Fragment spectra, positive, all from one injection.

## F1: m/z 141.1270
strong (>30%): 57.070 [C4H9+ (loss of C5H8O)] 71.086 [C5H11+ (loss of C4H6O)] 118.967
medium (5-30%): 81.070 [C6H9+ (loss of C3H8O)] 67.055 [C5H7+ (loss of C4H10O)] 95.085 [C7H11+ (loss of C2H6O)] 67.935 72.937 59.931
weak (<5%): 115.054 55.055 79.054 131.974 113.964 74.097 90.948 128.964 53.003 51.940 106.845 58.074
ID: Composition C9H17O+; not identified further. Observed at 432 s.
Possible structures for C9H18O2 [M+H-H2O]+ (probability): Perlargonic acid, CCCCCCCCC(=O)O, p=0.30; none of these, p=0.70

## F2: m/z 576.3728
strong (>30%): 259.242 [C19H31+] 95.085 [C7H11+] 121.101 [C9H13+] 81.070 [C6H9+] 135.116 [C10H15+] 93.070 [C7H9+] 149.132 [C11H17+] 67.054 [C5H7+] 175.148 [C13H19+] 163.148 [C12H19+] 133.101 109.101 [C8H13+] 161.132 [C12H17+] 119.085 [C9H11+] 107.085 [C8H11+] 147.117 [C11H15+] 189.164 [C14H21+] 123.117 [C9H15+]
medium (5-30%): 203.179 [C15H23+] 177.163 [C13H21+] 319.263 [C21H35O2+] 91.054 [C7H7+]
ID: Likely formula C29H50O10 ([M+NH4]+, ion C29H54NO10+). Observed at 440 s.

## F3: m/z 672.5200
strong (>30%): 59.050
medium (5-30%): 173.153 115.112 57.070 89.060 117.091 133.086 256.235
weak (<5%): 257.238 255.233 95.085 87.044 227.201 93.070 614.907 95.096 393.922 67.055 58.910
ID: Candidate ion formulas, none certain: C41H70NO6+ (76% of fragment height). If C41H70NO6+: peaks explained: 173.153 C10H21O2+, 117.091 C6H13O2+, 115.112 C7H15O+, 59.050 C3H7O+, 57.070 C4H9+. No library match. Observed at 441 s.

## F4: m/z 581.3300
strong (>30%): 255.232 [C16H31O2+] 227.201 [C14H27O2+]
medium (5-30%): 81.070 [C6H9+] 95.086 [C7H11+] 581.328 [C29H50NaO10+ (precursor)] 521.310 67.054 [C5H7+] 87.044 [C4H7O2+] 89.060 [C4H9O2+] 109.101 [C8H13+] 461.285 401.267 [C23H38NaO4+ (loss of C6H12O6)] 107.085 [C8H11+] 325.274 [C20H37O3+] 133.086 93.070 [C7H9+] 161.133 [C12H17+] 133.101 341.242 123.117 [C9H15+] 105.069 [C8H9+] 71.086 [C5H11+]
ID: Best ion formula, uncertain: C29H50NaO10+. Another ion of the same compound would help confirm this. Observed at 442 s.

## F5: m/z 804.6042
strong (>30%): 89.060 [C4H9O2+] 133.086
medium (5-30%): 57.070 [C4H9+] 71.086 [C5H11+] 87.044 [C4H7O2+] 85.101 [C6H13+] 177.112 [C8H17O4+] 73.065 [C4H9O+]
weak (<5%): 117.091 [C6H13O2+] 97.101 767.398 83.085 69.070 360.784 193.864 109.101 178.887 67.055 131.085 85.106 135.081
ID: Tentatively CCCCCCCCCCCCCCOCCOCCOCCOCCOCCOCCOCCOCCOCCOCCOCCOCCOCCO or a related isomer (C40H82O14, [M+NH4]+). Likely class: Organooxygen compounds. Observed at 451 s.
Possible structures for C40H82O14 [M+NH4]+ (probability): CCCCCCCCCCCCCCOCCOCCOCCOCCOCCOCCOCCOCCOCCOCCOCCOCCOCCO, p=0.51; none of these, p=0.49

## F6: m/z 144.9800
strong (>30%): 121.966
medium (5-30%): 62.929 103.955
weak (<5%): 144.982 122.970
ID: Reads as inorganic or metal-containing ion. A better scan would help confirm this. Observed at 452 s.

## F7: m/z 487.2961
strong (>30%): 375.172 [C21H28O4P+ (loss of C8H16)] 319.109 [C17H20O4P+ (loss of C12H24)] 57.070 [C4H9+]
medium (5-30%): 263.047 [C13H12O4P+] 431.234 [C25H36O4P+ (loss of C4H8)] 376.175
weak (<5%): 73.029 89.060 71.086 121.064 95.085 133.085 466.298 311.983 85.101 403.029 166.119 234.264 117.054 58.970
ID: Tentatively CC(C)(C)c1cc2c(c(C(C)(C)C)c1)OP(=O)(O)Oc1c(cc(C(C)(C)C)cc1C(C)(C)C)C2 (C29H43O4P, [M+H]+). Likely class: Organic phosphoric acids and derivatives. Observed at 454 s.
Possible structures for C29H43O4P [M+H]+ (probability): CC(C)(C)c1cc2c(c(C(C)(C)C)c1)OP(=O)(O)Oc1c(cc(C(C)(C)C)cc1C(C)(C)C)C2, p=0.52; CC(C)(C)c1ccc2c(C(C)(C)C)c1Cc1c(C(C)(C)C)ccc(c1C(C)(C)C)OP(=O)(O)O2, p=0.04; COP1(=O)Oc2c(cc(C(C)(C)C)cc2C(C)(C)C)-c2cc(C(C)(C)C)cc(C(C)(C)C)c2O1, p=0.04; CC(C)(C)c1cc2c(c(C(C)(C)C)c1)Cc1c(cc(C(C)(C)C)cc1C(C)(C)C)OP(=O)(O)O2, p=0.04; none of these, p=0.36

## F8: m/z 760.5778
strong (>30%): 89.060 [C4H9O2+] 133.086
medium (5-30%): 71.086 [C5H11+] 87.044 [C4H7O2+] 57.070 [C4H9+] 85.101 [C6H13+] 81.070 [C6H9+] 177.112 [C8H17O4+] 93.070 [C7H9+] 73.065 [C4H9O+] 642.209 145.101 [C11H13+] 105.070 [C8H9+] 159.118 [C12H15+] 109.101 [C8H13+]
ID: Tentatively CCCCCCCCCCCCCCOCCOCCOCCOCCOCCOCCOCCOCCOCCOCCOCCOCCO or a related isomer (C38H78O13, [M+NH4]+). Likely class: Organooxygen compounds. Observed at 463 s.
Possible structures for C38H78O13 [M+NH4]+ (probability): CCCCCCCCCCCCCCOCCOCCOCCOCCOCCOCCOCCOCCOCCOCCOCCOCCO, p=0.50; none of these, p=0.50

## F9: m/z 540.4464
strong (>30%): 89.060 133.086
medium (5-30%): 57.070 [C4H9+] 71.086 [C5H11+] 85.101 [C6H13+] 177.112 73.065 [C4H9O+]
weak (<5%): 83.086 [C6H11+] 87.044 [C4H7O2+] 97.101 69.070 117.091 523.422 285.278 111.117 327.201 59.049 329.306 107.070 101.060 283.174 90.063
ID: Tentatively CCCCCCCCCCCCCCOCCOCCOCCOCCOCCOCCOCCO or a related isomer (C28H58O8, [M+NH4]+). Likely class: Organooxygen compounds. Observed at 470 s.
Possible structures for C28H58O8 [M+NH4]+ (probability): CCCCCCCCCCCCCCOCCOCCOCCOCCOCCOCCOCCO, p=0.30; none of these, p=0.70

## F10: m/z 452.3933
strong (>30%): 89.060 133.086 71.086 [C5H11+]
medium (5-30%): 85.101 [C6H13+] 57.070 [C4H9+] 239.149 [C10H23O6+] 435.367 [C24H51O6+ (loss of NH3)]
weak (<5%): 177.112 151.097 121.898 285.279 79.874 185.833 72.959 97.101 67.976
ID: Tentatively CCCCCCCCCCCCCCOCCOCCOCCOCCOCCO or a related isomer (C24H50O6, [M+NH4]+). Likely class: Organooxygen compounds. Observed at 475 s.
Possible structures for C24H50O6 [M+NH4]+ (probability): CCCCCCCCCCCCCCOCCOCCOCCOCCOCCO, p=0.54; none of these, p=0.46

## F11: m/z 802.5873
strong (>30%): 283.263 [C18H35O2+]
medium (5-30%): 89.060 [C4H9O2+] 133.086 284.266
weak (<5%): 177.112 87.044 57.070 71.086 95.085 83.086 85.101 327.289 81.070
ID: [M+NH4]+ of C40H80O14; probably CCCCCCCCCCCCCCCC(=O)OCCOCCOCCOCCOCCOCCOCCOCCOCCOCCOCCOCCO or a near isomer. Likely class: Fatty Acyls. Observed at 480 s.
Possible structures for C40H80O14 [M+NH4]+ (probability): CCCCCCCCCCCCCCCC(=O)OCCOCCOCCOCCOCCOCCOCCOCCOCCOCCOCCOCCO, p=0.72; none of these, p=0.28

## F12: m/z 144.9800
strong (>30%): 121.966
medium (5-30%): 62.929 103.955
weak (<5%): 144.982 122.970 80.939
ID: Reads as inorganic or metal-containing ion. A better scan would help confirm this. Observed at 489 s.

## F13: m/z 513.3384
strong (>30%): 513.339 [C26H50NaO8+ (precursor)] 275.110 [C10H20NaO7+]
weak (<5%): 455.335 [C24H48NaO6+ (loss of C2H2O2)] 217.105 [C8H18NaO5+] 231.083 [C8H16NaO6+] 276.113
ID: [M+Na]+ of C26H50O8; probably CCCCCCCCCCCCCCCC(=O)OCCOCCOCCOCCOCC(=O)O or a near isomer. Likely class: Carboxylic acids and derivatives. Observed at 489 s.
Possible structures for C26H50O8 [M+Na]+ (probability): CCCCCCCCCCCCCCCC(=O)OCCOCCOCCOCCOCC(=O)O, p=0.78; none of these, p=0.22

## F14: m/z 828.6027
strong (>30%): 309.278 [C20H37O2+]
medium (5-30%): 89.060 [C4H9O2+] 133.086 310.281
weak (<5%): 69.070 81.070 87.044 95.085 177.112 83.086 97.101 109.101 67.054 55.055 353.304 121.101 93.070 107.086 57.070 135.116 73.065
ID: Tentatively CCCCCCCCC=CCCCCCCCC(=O)OCCOCCOCCOCCOCCOCCOCCOCCOCCOCCOCCOCCO or a related isomer (C42H82O14, [M+NH4]+). Observed at 490 s.
Possible structures for C42H82O14 [M+NH4]+ (probability): CCCCCCCCC=CCCCCCCCC(=O)OCCOCCOCCOCCOCCOCCOCCOCCOCCOCCOCCOCCO, p=0.69; none of these, p=0.31

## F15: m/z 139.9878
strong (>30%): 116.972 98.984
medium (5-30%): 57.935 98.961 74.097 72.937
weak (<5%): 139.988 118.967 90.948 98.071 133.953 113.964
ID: Reads as inorganic or metal-containing ion. Observed at 500 s.

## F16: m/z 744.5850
strong (>30%): 284.266 283.263 [C18H35O2+] 73.029 [C3H5O2+] 89.060 [C4H9O2+]
medium (5-30%): 133.086 285.270 57.070 [C4H9+] 71.086 [C5H11+] 87.044 [C4H7O2+]
weak (<5%): 177.111 [C8H17O4+] 85.101 81.070 487.112 347.126 295.766 271.932 79.961
ID: Best ion formula, uncertain: C38H82NO12+. Observed at 507 s.

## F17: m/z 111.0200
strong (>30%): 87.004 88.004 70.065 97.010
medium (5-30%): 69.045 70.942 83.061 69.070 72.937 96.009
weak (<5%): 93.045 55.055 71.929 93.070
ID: No formula scored well. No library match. Observed at 511 s.

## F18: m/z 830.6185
strong (>30%): 311.294 [C20H39O2+]
medium (5-30%): 89.060 [C4H9O2+] 133.086 312.297
weak (<5%): 177.112 87.044 57.070 95.085 71.086 355.319 69.070
ID: [M+NH4]+ of C42H84O14; probably CCCCCCCCCCCCCCCCCC(=O)OCCOCCOCCOCCOCCOCCOCCOCCOCCOCCOCCOCCO or a near isomer. Likely class: Fatty Acyls. Observed at 520 s.
Possible structures for C42H84O14 [M+NH4]+ (probability): CCCCCCCCCCCCCCCCCC(=O)OCCOCCOCCOCCOCCOCCOCCOCCOCCOCCOCCOCCO, p=0.73; none of these, p=0.27

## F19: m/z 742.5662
strong (>30%): 311.294 [C20H39O2+]
medium (5-30%): 89.060 [C4H9O2+] 133.086 312.297
weak (<5%): 177.112 87.044 57.070
ID: Tentatively CCCCCCCCCCCCCCCCCC(=O)OCCOCCOCCOCCOCCOCCOCCOCCOCCOCCO or a related isomer (C38H76O12, [M+NH4]+). Likely class: Fatty Acyls. Observed at 524 s.
Possible structures for C38H76O12 [M+NH4]+ (probability): CCCCCCCCCCCCCCCCCC(=O)OCCOCCOCCOCCOCCOCCOCCOCCOCCOCCO, p=0.69; none of these, p=0.31

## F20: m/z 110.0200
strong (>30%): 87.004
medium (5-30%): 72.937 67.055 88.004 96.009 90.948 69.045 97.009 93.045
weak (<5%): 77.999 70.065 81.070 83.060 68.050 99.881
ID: No formula scored well. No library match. Observed at 527 s.

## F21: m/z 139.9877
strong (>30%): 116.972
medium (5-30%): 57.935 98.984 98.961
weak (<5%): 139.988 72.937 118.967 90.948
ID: Reads as inorganic or metal-containing ion. Observed at 534 s.

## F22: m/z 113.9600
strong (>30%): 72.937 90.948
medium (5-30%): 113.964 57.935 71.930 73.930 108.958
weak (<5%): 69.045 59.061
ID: Reads as inorganic or metal-containing ion. Observed at 537 s.

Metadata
Organism or sample type: Homo sapiens
Instrument: Q Exactive
Treatment: baseline (normal sleep)
Time: visit 2
Method: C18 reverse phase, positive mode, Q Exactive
Extract: ethanol-water (9:1)
Material: stool
Title: ONR Primary - Stool
Tags: metabolomics, GNPS, Humans, Sleep
Repository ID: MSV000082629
